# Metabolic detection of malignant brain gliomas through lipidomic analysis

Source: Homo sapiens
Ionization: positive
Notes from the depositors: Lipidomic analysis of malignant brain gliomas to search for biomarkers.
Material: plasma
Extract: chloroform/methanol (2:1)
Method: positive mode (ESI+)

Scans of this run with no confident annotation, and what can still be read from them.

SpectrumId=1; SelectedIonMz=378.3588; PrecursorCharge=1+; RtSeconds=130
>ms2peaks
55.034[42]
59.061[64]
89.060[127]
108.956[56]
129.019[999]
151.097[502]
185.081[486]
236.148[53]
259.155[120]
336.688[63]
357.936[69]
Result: Tentative composition C21H48NO4+.

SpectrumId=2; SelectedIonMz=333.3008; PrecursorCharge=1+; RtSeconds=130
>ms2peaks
50.699[31]
53.644[31]
58.778[36]
60.616[39]
67.405[35]
88.263[35]
89.060[999]
93.185[34]
133.087[152]
151.097[680] "C6H15O4+ (loss of C13H26)"
275.648[45]
Result: [M+H]+ of C19H40O4; probably 2-[2-(2-tridecoxyethoxy)ethoxy]ethanol, CCCCCCCCCCCCCOCCOCCOCCO or a near isomer. (p = 0.70).
Structure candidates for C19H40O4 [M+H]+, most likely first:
- 0.70 2-[2-(2-tridecoxyethoxy)ethoxy]ethanol, CCCCCCCCCCCCCOCCOCCOCCO
- 0.30 not listed

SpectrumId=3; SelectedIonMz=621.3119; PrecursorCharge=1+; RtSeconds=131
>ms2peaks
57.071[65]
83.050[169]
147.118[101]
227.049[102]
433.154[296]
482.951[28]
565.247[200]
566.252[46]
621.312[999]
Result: Tentative composition C33H51O7P2+.

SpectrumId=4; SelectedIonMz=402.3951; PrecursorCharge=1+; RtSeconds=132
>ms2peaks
57.071[37] "C4H9+"
59.061[33]
70.066[75] "C4H8N+"
71.086[30] "C5H11+"
88.076[170] "C4H10NO+"
92.091[13]
102.092[100] "C5H12NO+"
129.018[32]
157.013[15]
174.149[34] "C9H20NO2+"
340.358[396] "C22H46NO+ (loss of C2H6O2)"
341.362[38]
384.385[18] "C24H50NO2+ (loss of H2O)"
402.396[999] "precursor"
Result: Tentatively 2-[2-(2-hydroxyethoxy)ethyl-octadecylamino]ethanol, CCCCCCCCCCCCCCCCCCN(CCO)CCOCCO or a related isomer (C24H51NO3, [M+H]+). (p = 0.62).
Structure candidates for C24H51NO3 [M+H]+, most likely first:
- 0.62 2-[2-(2-hydroxyethoxy)ethyl-octadecylamino]ethanol, CCCCCCCCCCCCCCCCCCN(CCO)CCOCCO
- 0.38 not listed

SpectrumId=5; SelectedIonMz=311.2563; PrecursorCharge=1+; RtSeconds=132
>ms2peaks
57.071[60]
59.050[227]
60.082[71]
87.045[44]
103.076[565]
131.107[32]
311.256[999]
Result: By mass alone: 131.107 C7H15O2+, 103.076 C5H11O2+, 87.045 C4H7O2+, 59.050 C3H7O+, 57.071 C4H9+.

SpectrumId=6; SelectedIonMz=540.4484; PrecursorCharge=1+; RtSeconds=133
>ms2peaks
59.061[52]
89.061[999]
133.086[584]
159.081[50] "C11H11O+"
177.113[127]
327.202[757] "C14H31O8+"
328.206[63]
540.450[75] "precursor"
Result: Tentatively CCCCCCCCCCCCCCOCCOCCOCCOCCOCCOCCOCCO or a related isomer (C28H58O8, [M+NH4]+). (p = 0.61).
Structure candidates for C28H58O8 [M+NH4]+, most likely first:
- 0.61 CCCCCCCCCCCCCCOCCOCCOCCOCCOCCOCCOCCO
- 0.39 not listed

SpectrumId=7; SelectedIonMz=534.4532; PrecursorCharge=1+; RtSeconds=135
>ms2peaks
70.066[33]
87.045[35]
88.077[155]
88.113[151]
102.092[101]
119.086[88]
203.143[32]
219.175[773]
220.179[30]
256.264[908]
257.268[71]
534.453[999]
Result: By mass alone: 119.086 C9H11+, 102.092 C5H12NO+, 88.113 C5H14N+, 88.077 C4H10NO+.

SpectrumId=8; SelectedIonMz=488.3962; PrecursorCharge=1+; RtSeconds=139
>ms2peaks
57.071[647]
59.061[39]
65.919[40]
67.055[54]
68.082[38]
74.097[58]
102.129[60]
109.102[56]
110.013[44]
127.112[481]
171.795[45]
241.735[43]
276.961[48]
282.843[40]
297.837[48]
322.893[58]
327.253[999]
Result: By mass alone: 127.112 C8H15O+, 109.102 C8H13+, 102.129 C6H16N+, 74.097 C4H12N+, 67.055 C5H7+, 57.071 C4H9+.

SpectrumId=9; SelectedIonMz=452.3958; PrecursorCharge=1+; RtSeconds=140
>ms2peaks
59.061[65]
89.060[999]
133.086[505]
151.097[38]
177.112[82]
195.123[35]
239.149[977] "C10H23O6+"
240.153[54]
Result: [M+NH4]+ of C24H50O6; probably CCCCCCCCCCCCCCOCCOCCOCCOCCOCCO or a near isomer. Class: Organooxygen compounds. (p = 0.75).
Structure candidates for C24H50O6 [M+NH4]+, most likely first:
- 0.75 CCCCCCCCCCCCCCOCCOCCOCCOCCOCCO
- 0.25 not listed

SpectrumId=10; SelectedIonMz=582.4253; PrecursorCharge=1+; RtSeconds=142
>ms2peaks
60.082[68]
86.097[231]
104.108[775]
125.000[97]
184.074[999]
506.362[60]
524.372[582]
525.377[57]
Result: By mass alone: 104.108 C5H14NO+, 86.097 C5H12N+, 60.082 C3H10N+. Often a marker: 104.108 (choline); isomers are possible.

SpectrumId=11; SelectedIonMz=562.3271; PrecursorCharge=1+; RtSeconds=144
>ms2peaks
59.061[63]
80.090[30]
86.097[157] "C5H12N+"
104.108[999] "C5H14NO+"
363.181[34]
503.258[211] "C23H45KO7P+ (loss of C3H9N)"
521.919[37]
562.328[365] "precursor"
Result: Tentatively the lipid LPC 18:0 (C26H54NO7P, [M+K]+). (p = 0.56)

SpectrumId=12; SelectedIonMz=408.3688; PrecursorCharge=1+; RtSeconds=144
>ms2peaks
59.061[42]
89.060[818]
107.071[62] "C4H11O3+"
133.086[333]
151.097[72] "C6H15O4+"
177.113[67]
195.123[999] "C8H19O5+"
196.127[46]
Result: Tentatively 2-[2-[2-(2-tetradecoxyethoxy)ethoxy]ethoxy]ethanol, CCCCCCCCCCCCCCOCCOCCOCCOCCO or a related isomer (C22H46O5, [M+NH4]+). Class: Organooxygen compounds. (p = 0.64).
Structure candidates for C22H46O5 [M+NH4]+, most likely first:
- 0.64 2-[2-[2-(2-tetradecoxyethoxy)ethoxy]ethoxy]ethanol, CCCCCCCCCCCCCCOCCOCCOCCOCCO
- 0.36 not listed

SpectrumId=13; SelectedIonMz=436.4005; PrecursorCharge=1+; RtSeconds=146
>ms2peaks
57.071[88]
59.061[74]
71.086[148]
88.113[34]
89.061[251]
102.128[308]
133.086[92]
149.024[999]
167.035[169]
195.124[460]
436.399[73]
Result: Tentative composition C24H54NO5+.

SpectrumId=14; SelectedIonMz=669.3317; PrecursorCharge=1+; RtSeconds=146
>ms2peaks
55.055[48] "C4H7+"
57.071[67] "C4H9+"
83.050[627] "C5H7O+"
147.118[88] "C11H15+"
181.026[999] "C5H10O5P+"
189.031[369]
227.047[257]
245.092[49]
283.111[82] "C14H20O4P+"
313.122[503] "C15H22O5P+"
369.184[485] "C19H30O5P+"
378.145[46]
455.169[44]
557.206[79]
608.548[65]
613.273[406] "C30H47O9P2+ (loss of C4H8)"
669.335[748] "precursor"
Result: Likely formula C34H54O9P2 ([M+H]+, ion C34H55O9P2+). (p = 0.84).
Structure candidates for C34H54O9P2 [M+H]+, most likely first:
- 0.19 COP(=O)(OCC1(CO)COP(=O)(Oc2ccc(C(C)(C)C)cc2C(C)(C)C)OC1)Oc1ccc(C(C)(C)C)cc1C(C)(C)C (in silico)
- 0.81 not listed

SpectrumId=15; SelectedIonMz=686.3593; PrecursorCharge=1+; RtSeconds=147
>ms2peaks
57.071[88] "C4H9+"
83.050[544] "C5H7O+"
91.058[82]
147.117[85] "C11H15+"
181.027[732] "C5H10O5P+"
189.032[213] "C7H10O4P+"
227.047[186]
241.062[40]
245.094[90] "C11H18O4P+"
283.109[120]
313.121[442] "C15H22O5P+"
369.183[583] "C19H30O5P+"
370.188[31]
557.208[262] "C26H39O9P2+ (loss of C8H19N)"
613.272[380] "C30H47O9P2+ (loss of C4H11N)"
614.275[50]
669.333[999]
670.341[178] "C34H56O9P2+•"
Result: Likely formula C34H54O9P2 ([M+NH4]+, ion C34H58NO9P2+). (p = 0.79)

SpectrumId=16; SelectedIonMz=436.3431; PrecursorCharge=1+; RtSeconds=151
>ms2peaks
57.071[35]
71.086[163] "C5H11+"
88.113[161]
89.060[88]
149.024[999] "C8H5O3+"
150.027[34]
167.034[157] "C8H7O4+"
195.123[264]
Result: Likely formula C26H42O4 ([M+NH4]+, ion C26H46NO4+). (p = 0.85)

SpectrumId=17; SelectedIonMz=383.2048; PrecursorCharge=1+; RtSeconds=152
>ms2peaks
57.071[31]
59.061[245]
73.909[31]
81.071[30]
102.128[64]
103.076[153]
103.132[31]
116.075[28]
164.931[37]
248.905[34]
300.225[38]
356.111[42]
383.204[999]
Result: By mass alone: 103.076 C5H11O2+, 102.128 C6H16N+, 81.071 C6H9+, 57.071 C4H9+.

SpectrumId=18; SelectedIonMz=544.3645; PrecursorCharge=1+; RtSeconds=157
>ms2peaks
59.061[180]
91.055[135] "C7H7+"
109.065[44] "C7H9O+"
127.076[133] "C7H11O2+"
133.102[999] "C10H13+"
134.104[35]
147.081[36]
153.091[110] "C9H13O2+"
171.101[34]
213.150[44] "C12H21O3+"
Result: Tentative composition C32H50NO6+. (p = 0.69)

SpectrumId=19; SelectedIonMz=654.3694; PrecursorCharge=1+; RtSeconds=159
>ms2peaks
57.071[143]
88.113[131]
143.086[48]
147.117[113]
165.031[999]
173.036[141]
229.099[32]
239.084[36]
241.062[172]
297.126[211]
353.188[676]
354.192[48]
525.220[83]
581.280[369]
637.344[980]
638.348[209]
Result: By mass alone: 147.117 C11H15+, 88.113 C5H14N+, 57.071 C4H9+.

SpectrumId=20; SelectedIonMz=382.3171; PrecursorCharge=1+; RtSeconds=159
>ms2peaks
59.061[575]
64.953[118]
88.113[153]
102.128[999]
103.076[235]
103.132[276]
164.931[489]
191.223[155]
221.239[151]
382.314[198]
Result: By mass alone: 103.076 C5H11O2+, 102.128 C6H16N+, 88.113 C5H14N+, 59.061 C2H7N2+.

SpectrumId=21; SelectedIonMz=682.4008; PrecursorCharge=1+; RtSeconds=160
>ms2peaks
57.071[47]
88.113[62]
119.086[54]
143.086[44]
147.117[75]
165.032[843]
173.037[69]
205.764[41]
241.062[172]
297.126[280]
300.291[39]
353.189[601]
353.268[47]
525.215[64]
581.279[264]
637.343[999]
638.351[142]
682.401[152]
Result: By mass alone: 119.086 C9H11+, 88.113 C5H14N+.

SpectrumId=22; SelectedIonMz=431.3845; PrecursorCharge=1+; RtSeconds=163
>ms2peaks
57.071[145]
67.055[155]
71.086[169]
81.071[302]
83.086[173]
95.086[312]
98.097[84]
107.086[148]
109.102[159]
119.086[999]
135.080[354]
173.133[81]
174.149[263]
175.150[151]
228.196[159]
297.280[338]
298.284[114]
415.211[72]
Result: By mass alone: 173.133 C13H17+, 119.086 C9H11+, 109.102 C8H13+, 107.086 C8H11+, 98.097 C6H12N+, 95.086 C7H11+, 83.086 C6H11+, 81.071 C6H9+, 71.086 C5H11+, 67.055 C5H7+, 57.071 C4H9+.

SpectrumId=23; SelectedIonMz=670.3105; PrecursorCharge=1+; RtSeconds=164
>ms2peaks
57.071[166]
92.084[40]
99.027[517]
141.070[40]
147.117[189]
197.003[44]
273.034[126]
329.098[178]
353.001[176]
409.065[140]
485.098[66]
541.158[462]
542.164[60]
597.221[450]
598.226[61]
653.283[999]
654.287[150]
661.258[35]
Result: By mass alone: 147.117 C11H15+, 57.071 C4H9+.

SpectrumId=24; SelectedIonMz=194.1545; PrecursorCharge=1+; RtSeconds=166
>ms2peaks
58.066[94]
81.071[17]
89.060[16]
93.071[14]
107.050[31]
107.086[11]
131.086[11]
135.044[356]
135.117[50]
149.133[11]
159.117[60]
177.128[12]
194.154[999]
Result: Likely formula C12H19NO ([M+H]+, ion C12H20NO+).

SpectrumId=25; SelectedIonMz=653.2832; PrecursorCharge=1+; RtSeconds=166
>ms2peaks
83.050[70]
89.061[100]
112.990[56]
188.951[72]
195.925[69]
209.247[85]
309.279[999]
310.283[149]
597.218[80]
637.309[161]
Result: By mass alone: 89.061 C4H9O2+, 83.050 C5H7O+.
